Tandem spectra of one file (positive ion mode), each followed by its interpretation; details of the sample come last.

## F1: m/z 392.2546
70.0654 97 C4H8N+
84.0809 147 C5H10N+
86.0964 180 C5H12N+
100.0756 77 C5H10NO+
110.0713 557 C5H8N3+
116.0708 84 C5H10NO2+
120.0808 66 C8H10N+
122.0962 96 C8H12N+
166.0865 198 C9H12NO2+
225.1346 999
249.1598 201 C14H21N2O2+
267.1697 61 C14H23N2O3+
374.2438 511 C21H32N3O3+ (H2O lost)
392.2596 169
Best ion formula, uncertain: C21H34N3O4+. RT 3.0 min.

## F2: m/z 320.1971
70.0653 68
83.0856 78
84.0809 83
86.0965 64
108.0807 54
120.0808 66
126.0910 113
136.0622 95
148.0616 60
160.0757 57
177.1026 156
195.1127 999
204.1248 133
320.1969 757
Fragments with one fitting formula: 126.0910 C7H12NO+, 120.0808 C8H10N+, 108.0807 C7H10N+, 86.0965 C5H12N+, 84.0809 C5H10N+, 83.0856 C6H11+, 70.0653 C4H8N+. Ranked ion formulas (unconfirmed): C17H26N3O3+ (score 0.34, explains 75%). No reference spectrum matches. RT 2.8 min.

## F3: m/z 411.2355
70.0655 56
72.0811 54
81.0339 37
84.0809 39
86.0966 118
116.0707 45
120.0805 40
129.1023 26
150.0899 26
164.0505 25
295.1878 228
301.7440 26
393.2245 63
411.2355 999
Neutral losses: H2O to 393.2245. Fragments with one fitting formula: 129.1023 C6H13N2O+, 120.0805 C8H10N+, 116.0707 C5H10NO2+, 86.0966 C5H12N+, 84.0809 C5H10N+, 81.0339 C5H5O+, 72.0811 C4H10N+, 70.0655 C4H8N+. Commonly read as 120.0805 (phenylalanine immonium), 86.0966 (leucine or isoleucine immonium), 84.0809 (lysine or pipecolate immonium), though other structures fit. Ranked ion formulas (unconfirmed): C18H31N6O5+ (score 0.23, explains 82%). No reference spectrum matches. RT 2.9 min.

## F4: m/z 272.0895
69.0699 38 C5H9+
70.0656 83 C4H8N+
72.0813 41 C4H10N+
84.0811 110 C5H10N+
106.0628 233 C5H9NNa+
161.0212 221 C7H6NaO3+
226.0865 73
230.0452 49
230.0812 178 C13H12NO3+ (H3NaO lost)
254.0812 113
272.0902 999 C13H15NNaO4+ (precursor)
C13H15NNaO4+; most likely C13H15NO4 as [M+Na]+. No structure assigned. RT 2.8 min.
Structure candidates for C13H15NO4 [M+Na]+, most likely first: 0.16 1-(3-hydroxybenzoyl)piperidine-2-carboxylic acid, O=C(O)C1CCCCN1C(=O)c1cccc(O)c1; 0.84 something else

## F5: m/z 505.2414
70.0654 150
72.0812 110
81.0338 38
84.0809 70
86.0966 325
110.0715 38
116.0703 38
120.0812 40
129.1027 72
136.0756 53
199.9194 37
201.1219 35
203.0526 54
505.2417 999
Fragments with one fitting formula: 136.0756 C8H10NO+, 129.1027 C6H13N2O+, 120.0812 C8H10N+, 116.0703 C5H10NO2+, 110.0715 C5H8N3+, 86.0966 C5H12N+, 84.0809 C5H10N+, 81.0338 C5H5O+, 72.0812 C4H10N+, 70.0654 C4H8N+. Commonly read as 136.0756 (tyrosine immonium), 86.0966 (leucine or isoleucine immonium), 84.0809 (lysine or pipecolate immonium), though other structures fit. No confident formula. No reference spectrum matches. RT 2.8 min.

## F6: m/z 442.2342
70.0654 81 C4H8N+
72.0811 64 C4H10N+
81.0336 59 C5H5O+
84.0810 71 C5H10N+
86.0964 179 C5H12N+
116.0704 92 C5H10NO2+
120.0810 172 C8H10N+
136.0757 193 C8H10NO+
166.0867 85 C9H12NO2+
288.1231 999 C16H18NO4+
299.1394 64 C17H19N2O3+
300.1227 165 C17H18NO4+
317.1494 483 C17H21N2O4+
442.2373 57 C24H32N3O5+ (precursor)
Best ion formula, uncertain: C24H32N3O5+. This scan alone may not settle the call. RT 3.0 min.

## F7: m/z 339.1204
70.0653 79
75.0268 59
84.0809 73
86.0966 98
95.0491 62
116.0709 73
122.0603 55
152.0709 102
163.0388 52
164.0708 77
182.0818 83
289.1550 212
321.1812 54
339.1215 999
Fragments with one fitting formula: 152.0709 C8H10NO2+, 122.0603 C7H8NO+, 116.0709 C5H10NO2+, 95.0491 C6H7O+, 86.0966 C5H12N+, 84.0809 C5H10N+, 70.0653 C4H8N+. Commonly read as 86.0966 (leucine or isoleucine immonium), 84.0809 (lysine or pipecolate immonium), 70.0653 (proline immonium), though other structures fit. No confident formula. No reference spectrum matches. RT 3.0 min.

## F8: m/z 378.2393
72.0810 521 C4H10N+
86.0966 152 C5H12N+
120.0808 999 C8H10N+
185.1650 67 C10H21N2O+
219.1494 471 C13H19N2O+
233.1649 51 C14H21N2O+
247.1447 180 C14H19N2O2+
279.1699 154 C15H23N2O3+ (C5H9NO lost)
[M+H]+ of C20H31N3O4; a weak lead is Phe-Leu-Val, CC(C)CC(NC(=O)C(N)Cc1ccccc1)C(=O)NC(C(=O)O)C(C)C or something close to it. Class: Polypeptides. RT 2.9 min.

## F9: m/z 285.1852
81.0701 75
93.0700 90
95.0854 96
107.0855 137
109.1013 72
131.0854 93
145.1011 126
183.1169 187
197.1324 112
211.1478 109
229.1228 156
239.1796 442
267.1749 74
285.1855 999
Neutral losses: H2O to 267.1749, CH2O2 to 239.1796, C4H8 to 229.1228. Fragments with one fitting formula: 145.1011 C11H13+, 131.0854 C10H11+, 109.1013 C8H13+, 107.0855 C8H11+, 95.0854 C7H11+, 93.0700 C7H9+, 81.0701 C6H9+. No confident formula. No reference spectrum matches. RT 2.8 min.

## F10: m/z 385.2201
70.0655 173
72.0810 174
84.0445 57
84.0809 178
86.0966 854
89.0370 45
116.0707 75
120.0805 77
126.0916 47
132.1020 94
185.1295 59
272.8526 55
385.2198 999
Fragments with one fitting formula: 132.1020 C6H14NO2+, 126.0916 C7H12NO+, 120.0805 C8H10N+, 116.0707 C5H10NO2+, 86.0966 C5H12N+, 84.0809 C5H10N+, 84.0445 C4H6NO+, 72.0810 C4H10N+, 70.0655 C4H8N+. Commonly read as 86.0966 (leucine or isoleucine immonium), 84.0809 (lysine or pipecolate immonium), 70.0655 (proline immonium), though other structures fit. No confident formula. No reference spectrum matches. RT 2.8 min.

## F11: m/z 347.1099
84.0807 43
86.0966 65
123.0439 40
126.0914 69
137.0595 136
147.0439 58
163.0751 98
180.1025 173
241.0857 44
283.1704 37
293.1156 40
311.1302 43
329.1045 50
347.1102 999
Fragments with one fitting formula: 126.0914 C7H12NO+, 123.0439 C7H7O2+, 86.0966 C5H12N+, 84.0807 C5H10N+. Commonly read as 86.0966 (leucine or isoleucine immonium), 84.0807 (lysine or pipecolate immonium), though other structures fit. No confident formula. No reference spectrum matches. RT 3.0 min.

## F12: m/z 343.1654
55.0548 35 C4H7+
70.0654 43 C4H8N+
83.0493 50 C5H7O+
84.0808 36 C5H10N+
86.0963 65 C5H12N+
96.0444 805 C5H6NO+
120.0807 362 C8H10N+
146.0600 321 C9H8NO+
166.0863 145 C9H12NO2+
192.0651 62 C10H10NO3+
283.0973 49 C17H15O4+ (C2H8N2 lost)
325.1117 41
343.1654 999 C19H23N2O4+ (precursor)
C19H23N2O4+; most likely C19H22N2O4 as [M+H]+. No structure assigned. Class: Carboxylic acids and derivatives. RT 3.0 min.

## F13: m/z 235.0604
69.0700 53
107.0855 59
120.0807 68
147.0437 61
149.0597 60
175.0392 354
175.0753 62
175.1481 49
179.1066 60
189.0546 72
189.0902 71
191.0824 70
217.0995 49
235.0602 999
Neutral losses: CH2O2 to 189.0546, C2H4O2 to 175.0392, C3H2O3 to 149.0597. Ranked ion formulas (unconfirmed): C12H11O5+ (score 0.91, explains 54%). Top candidate: [M+H]+ of C12H10O5. If C12H11O5+: assigned ions: 189.0546 C11H9O3+, 175.0392 C10H7O3+, 149.0597 C9H9O2+, 147.0437 C9H7O2+. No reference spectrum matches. RT 2.8 min.

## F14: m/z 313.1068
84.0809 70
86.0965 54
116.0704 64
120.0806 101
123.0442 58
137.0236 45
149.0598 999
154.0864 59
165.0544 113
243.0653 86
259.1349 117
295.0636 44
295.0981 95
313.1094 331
Fragments with one fitting formula: 154.0864 C8H12NO2+, 123.0442 C7H7O2+, 120.0806 C8H10N+, 116.0704 C5H10NO2+, 86.0965 C5H12N+, 84.0809 C5H10N+. No confident formula. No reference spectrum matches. RT 2.8 min.

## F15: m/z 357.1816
69.0702 136 C5H9+
70.0654 74 C4H8N+
72.0811 42 C4H10N+
84.0808 89 C5H10N+
86.0963 114 C5H12N+
96.0444 956 C5H6NO+
97.0648 54 C6H9O+
116.0705 49 C5H10NO2+
120.0808 460 C8H10N+
146.0600 252 C9H8NO+
166.0864 245 C9H12NO2+
192.0656 83 C10H10NO3+
357.1818 999 C20H25N2O4+ (precursor)
C20H25N2O4+; most likely C20H24N2O4 as [M+H]+. No structure assigned. Class: Carboxylic acids and derivatives. RT 2.8 min.

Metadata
Organism or sample type: Homo sapiens
Acquired on: Q Exactive
Time: 14 days before diet
Treatment: Rox diet
Clinical group: rheumatoid arthritis
Material: feces
Project: Pilot Data - Human Rheumatoid arthritis
Keywords: blood serum, blood plasma, fecal, human, metabolomics
